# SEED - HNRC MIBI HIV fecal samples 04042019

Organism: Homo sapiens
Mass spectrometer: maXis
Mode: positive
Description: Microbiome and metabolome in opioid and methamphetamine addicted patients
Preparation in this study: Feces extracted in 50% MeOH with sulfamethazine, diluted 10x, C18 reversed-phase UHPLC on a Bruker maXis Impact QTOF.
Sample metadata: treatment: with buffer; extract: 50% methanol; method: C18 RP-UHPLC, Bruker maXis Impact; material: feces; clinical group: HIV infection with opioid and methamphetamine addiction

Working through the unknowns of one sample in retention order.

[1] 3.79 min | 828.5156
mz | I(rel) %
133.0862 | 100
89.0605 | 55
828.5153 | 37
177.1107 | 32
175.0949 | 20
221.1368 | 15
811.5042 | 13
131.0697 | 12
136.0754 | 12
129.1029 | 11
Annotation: [M+NH4]+ of C36H74O19; best candidate, uncertain: OCCOCCOCCOCCOCCOCCOCCOCCOCCOCCOCCOCCOCCOCCOCCOCCOCCOCCO. Class: Organooxygen compounds. Estimated probability 0.66.
Peaks:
  828.5153 = C36H78NO19+ precursor
  221.1368 = C10H21O5+
  177.1107 = C8H17O4+
  175.0949 = C8H15O4+
  131.0697 = C6H11O3+
  89.0605 = C4H9O2+
Structure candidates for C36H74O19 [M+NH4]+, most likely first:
  66% OCCOCCOCCOCCOCCOCCOCCOCCOCCOCCOCCOCCOCCOCCOCCOCCOCCOCCO
  34% something else

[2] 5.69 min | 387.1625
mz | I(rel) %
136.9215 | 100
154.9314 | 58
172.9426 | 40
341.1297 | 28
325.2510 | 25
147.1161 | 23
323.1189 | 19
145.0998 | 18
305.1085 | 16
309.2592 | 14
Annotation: By mass alone: 147.1161 C11H15+.

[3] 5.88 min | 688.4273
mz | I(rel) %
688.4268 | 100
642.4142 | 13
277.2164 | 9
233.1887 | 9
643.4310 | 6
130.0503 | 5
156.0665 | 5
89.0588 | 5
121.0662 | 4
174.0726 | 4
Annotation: By mass alone: 130.0503 C5H8NO3+, 89.0588 C4H9O2+. Often a marker: 89.0588 (polyethylene glycol unit); isomers are possible.

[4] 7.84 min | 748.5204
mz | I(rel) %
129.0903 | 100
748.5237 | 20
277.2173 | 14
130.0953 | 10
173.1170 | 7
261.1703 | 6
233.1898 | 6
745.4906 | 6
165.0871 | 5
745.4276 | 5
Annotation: Tentative composition C39H74NO12+. Estimated probability 0.71.
Peaks:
  748.5237 = C39H74NO12+ precursor
  261.1703 = C13H25O5+
  233.1898 = C16H25O+
  173.1170 = C9H17O3+
  129.0903 = C7H13O2+
Structure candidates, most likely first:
  9% CCCNC1C(C)CC(C)(O)C(OC2OC(C)CC(C)C2O)C(C)C(OC2CC(C)(OC)C(O)C(C)O2)C(C)C(=O)OC(CC)C(C)(O)C(O)C1C as [M+H]+
  4% C=CCOCCOCCOCCOCCOCCOCCOCCOCCOCCOCCOCCOc1ccc(CCCCCCCC)cc1 as [M+NH4]+
  4% CCC1OC(=O)C(C)C(OC2CC(C)(OC)C(OC)C(C)O2)C(C)C(OC2OC(C)CC(C)C2OC)C(C)(C)CC(C)C(=O)C(C)C(O)C1(C)O as [M+NH4]+
  83% something else

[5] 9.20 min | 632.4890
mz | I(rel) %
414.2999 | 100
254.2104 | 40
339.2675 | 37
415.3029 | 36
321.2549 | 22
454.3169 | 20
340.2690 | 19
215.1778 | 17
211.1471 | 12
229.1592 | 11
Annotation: Tentatively CCCCCCCCCCCC(=O)OC1CCC2(C)C(CCC3C2CC(O)C2(C)C(C(C)CCC(=O)NCC(=O)O)CCC32)C1 or a related isomer (C38H65NO6, [M+H]+). Class: Steroids and steroid derivatives. Estimated probability 0.51.
Peaks:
  454.3169 = C25H44NO6+
  414.2999 = C26H40NO3+
  339.2675 = C24H35O+
  321.2549 = C24H33+
  254.2104 = C15H28NO2+
  229.1592 = C16H21O+
  215.1778 = C16H23+
  211.1471 = C16H19+
Structure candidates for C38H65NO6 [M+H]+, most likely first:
  36% CCCCCCCCCCCC(=O)OC1CCC2(C)C(CCC3C2CC(O)C2(C)C(C(C)CCC(=O)NCC(=O)O)CCC32)C1
  6% CCCCCCCCCCCC(=O)OC1CCC2(C)C(C1)CC(O)C1C2CCC2(C)C(C(C)CCC(=O)NCC(=O)O)CCC12 (in silico)
  58% something else

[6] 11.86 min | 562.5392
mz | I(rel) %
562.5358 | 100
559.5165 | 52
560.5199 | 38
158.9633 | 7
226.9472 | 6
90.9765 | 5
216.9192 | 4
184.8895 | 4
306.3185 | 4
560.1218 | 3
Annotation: Reads as inorganic or metal-containing ion. Estimated probability 0.80.
